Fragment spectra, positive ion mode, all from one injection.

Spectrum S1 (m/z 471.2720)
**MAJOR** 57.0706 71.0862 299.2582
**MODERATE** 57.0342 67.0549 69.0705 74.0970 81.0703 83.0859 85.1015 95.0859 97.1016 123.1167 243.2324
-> Likely the lipid LPG 15:0 (C21H43O9P, [M+H]+). tR 4.8 min.
Assigned peaks: 299.2582 = C18H35O3+; 243.2324 = C15H31O2+; 123.1167 = C9H15+; 97.1016 = C7H13+; 95.0859 = C7H11+; 85.1015 = C6H13+; 83.0859 = C6H11+; 81.0703 = C6H9+; 71.0862 = C5H11+; 69.0705 = C5H9+; 67.0549 = C5H7+; 57.0706 = C4H9+; 57.0342 = C3H5O+

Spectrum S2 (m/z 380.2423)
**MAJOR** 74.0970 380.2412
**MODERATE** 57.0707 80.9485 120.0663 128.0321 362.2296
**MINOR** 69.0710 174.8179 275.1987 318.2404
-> Ion C19H35NNaO5+, likely [M+Na]+ of C19H35NO5; structure open. tR 4.5 min.
Assigned peaks: 380.2412 = precursor; 318.2404 = C18H33NNaO2+; 128.0321 = C3H7NNaO3+; 120.0663 = C4H10NO3+; 74.0970 = C4H12N+; 57.0707 = C4H9+
Candidates for C19H35NO5 [M+Na]+, with the chance of each: CCCCCCCCCCCCCC(=O)CC(=O)NC(CO)C(=O)O (in silico): 9%; CCCCCCCC(=O)CCCCCCCC(=O)NC(CO)C(=O)O (in silico): 5%; N-(2,3-dihydroxypropanoyl)-N-octanoyloctanamide, CCCCCCCC(=O)N(C(=O)CCCCCCC)C(=O)C(O)CO: 3%; other: 83%

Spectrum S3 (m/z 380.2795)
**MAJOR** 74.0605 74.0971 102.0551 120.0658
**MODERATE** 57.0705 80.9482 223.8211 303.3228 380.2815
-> Ion C22H38NO4+, likely [M+H]+ of C22H37NO4; structure open. tR 4.6 min.
Assigned peaks: 380.2815 = precursor; 120.0658 = C4H10NO3+; 102.0551 = C4H8NO2+; 74.0971 = C4H12N+; 74.0605 = C3H8NO+; 57.0705 = C4H9+

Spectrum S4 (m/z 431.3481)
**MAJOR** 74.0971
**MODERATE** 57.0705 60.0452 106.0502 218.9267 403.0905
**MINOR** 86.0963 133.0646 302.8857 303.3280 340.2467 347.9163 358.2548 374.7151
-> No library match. Ranked ion formulas (unconfirmed): C23H47N2O5+, score 0.58. If right, neutral C23H46N2O5, [M+H]+. Assuming C23H47N2O5+: main product ions: 106.0502 C3H8NO3+, 74.0971 C4H12N+, 60.0452 C2H6NO+, 57.0705 C4H9+. tR 4.5 min.

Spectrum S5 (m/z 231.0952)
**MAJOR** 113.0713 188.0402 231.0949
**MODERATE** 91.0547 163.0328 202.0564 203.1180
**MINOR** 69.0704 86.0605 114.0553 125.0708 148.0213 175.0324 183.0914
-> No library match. No formula scored well. Neutral losses: CH4S to 183.0914, C4H8 to 175.0324, C5H8 to 163.0328. By mass alone: 91.0547 C7H7+, 86.0605 C4H8NO+. Commonly read as 91.0547 (benzyl or tropylium), though other structures fit. tR 4.5 min.

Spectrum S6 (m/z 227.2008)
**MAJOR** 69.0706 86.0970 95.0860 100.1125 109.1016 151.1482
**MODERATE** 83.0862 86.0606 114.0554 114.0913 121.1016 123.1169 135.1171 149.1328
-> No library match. No formula scored well. By mass alone: 151.1482 C11H19+, 123.1169 C9H15+, 109.1016 C8H13+, 95.0860 C7H11+, 83.0862 C6H11+. tR 4.7 min.

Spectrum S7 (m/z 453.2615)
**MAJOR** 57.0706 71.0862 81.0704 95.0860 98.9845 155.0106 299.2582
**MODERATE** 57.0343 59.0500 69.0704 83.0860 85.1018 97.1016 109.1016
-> Best ion formula, uncertain: C21H42O8P+. tR 4.8 min.
Assigned peaks: 299.2582 = C18H35O3+; 155.0106 = C3H8O5P+; 109.1016 = C8H13+; 98.9845 = H4O4P+; 97.1016 = C7H13+; 95.0860 = C7H11+; 85.1018 = C6H13+; 83.0860 = C6H11+; 81.0704 = C6H9+; 71.0862 = C5H11+; 69.0704 = C5H9+; 59.0500 = C3H7O+; 57.0706 = C4H9+; 57.0343 = C3H5O+

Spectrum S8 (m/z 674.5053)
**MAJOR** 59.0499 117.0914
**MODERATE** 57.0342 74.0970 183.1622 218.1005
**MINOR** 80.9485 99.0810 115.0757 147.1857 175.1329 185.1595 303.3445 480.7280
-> [M+NH4]+ of C33H68O12, probably PPG (11), CC(O)COC(C)COC(C)COC(C)COC(C)COC(C)COC(C)COC(C)COC(C)COC(C)COC(C)CO. tR 4.5 min.
Assigned peaks: 117.0914 = C6H13O2+; 99.0810 = C6H11O+; 59.0499 = C3H7O+; 57.0342 = C3H5O+
Candidates for C33H68O12 [M+NH4]+, with the chance of each: PPG (11), CC(O)COC(C)COC(C)COC(C)COC(C)COC(C)COC(C)COC(C)COC(C)COC(C)COC(C)CO: 88%; other: 12%

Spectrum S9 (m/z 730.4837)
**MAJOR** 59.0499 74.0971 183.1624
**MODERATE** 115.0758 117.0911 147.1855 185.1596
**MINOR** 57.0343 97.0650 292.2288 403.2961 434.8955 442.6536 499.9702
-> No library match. Ranked ion formulas (unconfirmed): C49H64NO4+, score 0.50. Assuming C49H64NO4+: main product ions: 117.0911 C6H13O2+, 115.0758 C6H11O2+, 97.0650 C6H9O+, 74.0971 C4H12N+, 59.0499 C3H7O+. tR 4.9 min.

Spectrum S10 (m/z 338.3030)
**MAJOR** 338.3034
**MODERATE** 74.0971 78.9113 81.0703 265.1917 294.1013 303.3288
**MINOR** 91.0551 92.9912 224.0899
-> The ion is C19H41NNaO2+. Another ion of the same compound would help confirm this. tR 4.8 min.

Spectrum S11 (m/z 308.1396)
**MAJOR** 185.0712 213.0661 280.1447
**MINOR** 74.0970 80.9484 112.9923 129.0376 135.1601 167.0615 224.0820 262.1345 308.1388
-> Likely CC(C)CC(NC(=O)c1cc2c(cn1)[nH]c1ccccc12)C(=O)O or a close isomer (C18H19N3O3, [M+H-H2O]+). tR 4.6 min.
Assigned peaks: 308.1388 = precursor; 280.1447 = C17H18N3O+; 262.1345 = C17H16N3+; 213.0661 = C12H9N2O2+; 185.0712 = C11H9N2O+
Candidates for C18H19N3O3 [M+H-H2O]+, with the chance of each: CC(C)CC(NC(=O)c1cc2c(cn1)[nH]c1ccccc12)C(=O)O: 72%; CCC(C)C(NC(=O)c1cc2c(cn1)[nH]c1ccccc12)C(=O)O: 5%; other: 23%

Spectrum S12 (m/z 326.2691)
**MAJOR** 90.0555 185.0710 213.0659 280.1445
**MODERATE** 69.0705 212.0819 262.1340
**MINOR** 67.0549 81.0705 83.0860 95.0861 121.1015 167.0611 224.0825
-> Best ion formula, uncertain: C19H36NO3+. Some main peaks are unassigned, so the spectrum may be mixed. tR 4.7 min.

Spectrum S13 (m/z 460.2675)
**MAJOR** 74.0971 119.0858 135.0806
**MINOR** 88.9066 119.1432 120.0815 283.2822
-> Best ion formula, uncertain: C24H39NNaO6+. Another ion of the same compound would help confirm this. tR 4.6 min.
Assigned peaks: 135.0806 = C9H11O+; 120.0815 = C8H10N+; 119.0858 = C9H11+; 74.0971 = C4H12N+

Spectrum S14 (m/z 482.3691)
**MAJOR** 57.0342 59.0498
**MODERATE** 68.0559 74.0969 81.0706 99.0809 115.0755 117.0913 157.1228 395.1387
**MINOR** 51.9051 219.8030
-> Ion C24H52NO8+, likely [M+NH4]+ of C24H48O8; structure open. Likely class: Organooxygen compounds. tR 4.6 min.
Assigned peaks: 157.1228 = C9H17O2+; 117.0913 = C6H13O2+; 115.0755 = C6H11O2+; 99.0809 = C6H11O+; 81.0706 = C6H9+; 59.0498 = C3H7O+; 57.0342 = C3H5O+
Candidates for C24H48O8 [M+NH4]+, with the chance of each: C=CCOCC(C)OCC(C)OCC(C)OCC(C)OCC(C)OCC(C)OCC(C)O (in silico): 22%; other: 78%

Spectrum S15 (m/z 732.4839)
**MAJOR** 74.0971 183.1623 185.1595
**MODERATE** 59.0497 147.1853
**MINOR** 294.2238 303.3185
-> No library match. No formula scored well. By mass alone: 74.0971 C4H12N+, 59.0497 C3H7O+. tR 4.9 min.

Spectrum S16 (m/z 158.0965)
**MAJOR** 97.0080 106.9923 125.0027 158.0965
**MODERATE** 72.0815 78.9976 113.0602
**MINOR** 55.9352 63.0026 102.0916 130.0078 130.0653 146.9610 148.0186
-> Best ion formula, uncertain: C11H12N+. The call may need more than this one scan. Some main peaks are unassigned, so the spectrum may be mixed. tR 4.5 min.

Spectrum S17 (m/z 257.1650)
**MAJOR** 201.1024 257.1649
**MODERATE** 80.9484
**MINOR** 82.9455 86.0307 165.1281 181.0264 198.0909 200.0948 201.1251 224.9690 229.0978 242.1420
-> Ion C16H21N2O+, likely [M+H]+ of C16H20N2O; structure open. tR 4.8 min.
Assigned peaks: 257.1649 = precursor; 201.1024 = C12H13N2O+

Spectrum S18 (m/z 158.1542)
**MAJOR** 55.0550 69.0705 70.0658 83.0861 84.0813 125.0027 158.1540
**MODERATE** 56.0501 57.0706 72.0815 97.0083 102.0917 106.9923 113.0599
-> Ion C9H20NO+, likely [M+H]+ of C9H19NO; structure open. tR 4.8 min.
Assigned peaks: 158.1540 = precursor; 102.0917 = C5H12NO+; 84.0813 = C5H10N+; 83.0861 = C6H11+; 72.0815 = C4H10N+; 70.0658 = C4H8N+; 69.0705 = C5H9+; 57.0706 = C4H9+; 56.0501 = C3H6N+; 55.0550 = C4H7+

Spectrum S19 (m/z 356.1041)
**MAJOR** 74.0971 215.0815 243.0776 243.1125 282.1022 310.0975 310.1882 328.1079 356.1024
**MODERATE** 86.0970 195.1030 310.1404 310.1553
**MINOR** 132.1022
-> Best ion formula, uncertain: C21H14N3O3+. This scan alone may not settle the call. tR 4.7 min.

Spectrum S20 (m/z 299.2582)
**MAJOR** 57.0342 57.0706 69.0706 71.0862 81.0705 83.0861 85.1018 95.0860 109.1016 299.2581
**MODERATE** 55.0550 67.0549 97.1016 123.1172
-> Tentatively the lipid MG 15:0 (C18H36O4, [M+H-H2O]+). tR 4.8 min.
Assigned peaks: 299.2581 = precursor; 123.1172 = C9H15+; 109.1016 = C8H13+; 97.1016 = C7H13+; 95.0860 = C7H11+; 85.1018 = C6H13+; 83.0861 = C6H11+; 81.0705 = C6H9+; 71.0862 = C5H11+; 69.0706 = C5H9+; 67.0549 = C5H7+; 57.0706 = C4H9+; 57.0342 = C3H5O+; 55.0550 = C4H7+

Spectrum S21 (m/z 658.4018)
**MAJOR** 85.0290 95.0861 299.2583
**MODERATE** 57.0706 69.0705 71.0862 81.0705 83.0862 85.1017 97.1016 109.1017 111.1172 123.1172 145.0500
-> Best ion formula, uncertain: C30H60NO14+. tR 4.7 min.
Assigned peaks: 299.2583 = C18H35O3+; 145.0500 = C6H9O4+; 123.1172 = C9H15+; 111.1172 = C8H15+; 109.1017 = C8H13+; 97.1016 = C7H13+; 95.0861 = C7H11+; 85.1017 = C6H13+; 85.0290 = C4H5O2+; 83.0862 = C6H11+; 81.0705 = C6H9+; 71.0862 = C5H11+; 69.0705 = C5H9+; 57.0706 = C4H9+

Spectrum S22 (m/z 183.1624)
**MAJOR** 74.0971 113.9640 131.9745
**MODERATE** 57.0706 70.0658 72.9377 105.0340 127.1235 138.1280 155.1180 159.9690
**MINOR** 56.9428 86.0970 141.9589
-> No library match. No formula scored well. By mass alone: 138.1280 C9H16N+, 127.1235 C7H15N2+, 74.0971 C4H12N+. tR 4.7 min.

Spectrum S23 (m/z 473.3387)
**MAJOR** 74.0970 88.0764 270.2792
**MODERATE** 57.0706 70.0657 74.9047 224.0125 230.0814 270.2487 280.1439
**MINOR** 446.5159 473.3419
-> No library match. Ranked ion formulas (unconfirmed): C28H45N2O4+, score 0.13. By mass alone: 88.0764 C4H10NO+, 74.0970 C4H12N+, 70.0657 C4H8N+. tR 4.9 min.

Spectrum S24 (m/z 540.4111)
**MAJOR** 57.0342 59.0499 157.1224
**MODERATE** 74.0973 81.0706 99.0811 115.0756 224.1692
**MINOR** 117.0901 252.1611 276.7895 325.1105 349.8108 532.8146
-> Ion C27H58NO9+, likely [M+NH4]+ of C27H54O9; structure open. Likely class: Organooxygen compounds. tR 4.8 min.
Assigned peaks: 157.1224 = C9H17O2+; 115.0756 = C6H11O2+; 99.0811 = C6H11O+; 81.0706 = C6H9+; 59.0499 = C3H7O+; 57.0342 = C3H5O+
Candidates for C27H54O9 [M+NH4]+, with the chance of each: C=CCOCC(C)OCC(C)OCC(C)OCC(C)OCC(C)OCC(C)OCC(C)OCC(C)O (in silico): 19%; C=CCOC(C)COC(C)COC(C)COC(C)COC(C)COC(C)COC(C)COC(C)CO (in silico): 3%; other: 78%

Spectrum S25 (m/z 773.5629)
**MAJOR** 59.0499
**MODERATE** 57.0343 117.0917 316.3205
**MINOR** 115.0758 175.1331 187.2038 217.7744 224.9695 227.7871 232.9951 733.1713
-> [M+H]+ of C39H80O14, probably CC(O)COC(C)COC(C)COC(C)COC(C)COC(C)COC(C)COC(C)COC(C)COC(C)COC(C)COC(C)COC(C)CO. tR 4.9 min.
Assigned peaks: 117.0917 = C6H13O2+; 59.0499 = C3H7O+; 57.0343 = C3H5O+
Candidates for C39H80O14 [M+H]+, with the chance of each: CC(O)COC(C)COC(C)COC(C)COC(C)COC(C)COC(C)COC(C)COC(C)COC(C)COC(C)COC(C)COC(C)CO: 76%; other: 24%

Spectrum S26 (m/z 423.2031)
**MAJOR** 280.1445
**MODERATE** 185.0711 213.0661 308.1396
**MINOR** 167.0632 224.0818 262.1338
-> Tentatively CC(C)CC(NC(=O)c1cc2c(cn1)[nH]c1ccccc12)C(=O)N1CCCC1C(=O)O or a related isomer (C23H26N4O4, [M+H]+). tR 4.6 min.
Assigned peaks: 308.1396 = C18H18N3O2+; 280.1445 = C17H18N3O+; 213.0661 = C12H9N2O2+; 185.0711 = C11H9N2O+
Candidates for C23H26N4O4 [M+H]+, with the chance of each: CC(C)CC(NC(=O)c1cc2c(cn1)[nH]c1ccccc12)C(=O)N1CCCC1C(=O)O: 65%; CCC(C)C(NC(=O)c1cc2c(cn1)[nH]c1ccccc12)C(=O)N1CCCC1C(=O)O: 6%; other: 29%

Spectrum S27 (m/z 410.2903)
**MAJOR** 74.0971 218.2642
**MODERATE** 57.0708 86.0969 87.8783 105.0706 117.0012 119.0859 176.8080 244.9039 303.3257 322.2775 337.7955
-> Best ion formula, uncertain: C23H40NO5+. tR 4.5 min.
Assigned peaks: 119.0859 = C9H11+; 105.0706 = C8H9+; 86.0969 = C5H12N+; 74.0971 = C4H12N+; 57.0708 = C4H9+

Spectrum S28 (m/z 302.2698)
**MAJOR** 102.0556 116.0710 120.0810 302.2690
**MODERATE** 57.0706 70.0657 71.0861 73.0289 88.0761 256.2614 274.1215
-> Likely CCCCCCCCCCCCCNC(C(=O)O)C(C)O or a close isomer (C17H35NO3, [M+H]+). tR 4.6 min.
Assigned peaks: 302.2690 = precursor; 120.0810 = C8H10N+; 116.0710 = C5H10NO2+; 102.0556 = C4H8NO2+; 88.0761 = C4H10NO+; 73.0289 = C3H5O2+; 71.0861 = C5H11+; 70.0657 = C4H8N+; 57.0706 = C4H9+
Candidates for C17H35NO3 [M+H]+, with the chance of each: CCCCCCCCCCCCCNC(C(=O)O)C(C)O: 81%; 3-hydroxy-2-(tetradecylamino)propanoic acid, CCCCCCCCCCCCCCNC(CO)C(=O)O: 6%; other: 13%

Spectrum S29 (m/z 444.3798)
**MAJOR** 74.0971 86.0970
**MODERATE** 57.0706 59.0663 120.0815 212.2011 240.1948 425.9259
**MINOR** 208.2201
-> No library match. Ranked ion formulas (unconfirmed): C24H50N3O4+, score 0.66. If right, neutral C24H49N3O4, [M+H]+. Assuming C24H50N3O4+: main product ions: 212.2011 C13H26NO+, 120.0815 C8H10N+, 86.0970 C5H12N+, 74.0971 C4H12N+, 57.0706 C4H9+. tR 4.8 min.

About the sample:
Organism or sample type: Bacillus subtilis
Treatment: sulfamethoxazole
Data set: ChemProp2-Xenobiotic Metabolism
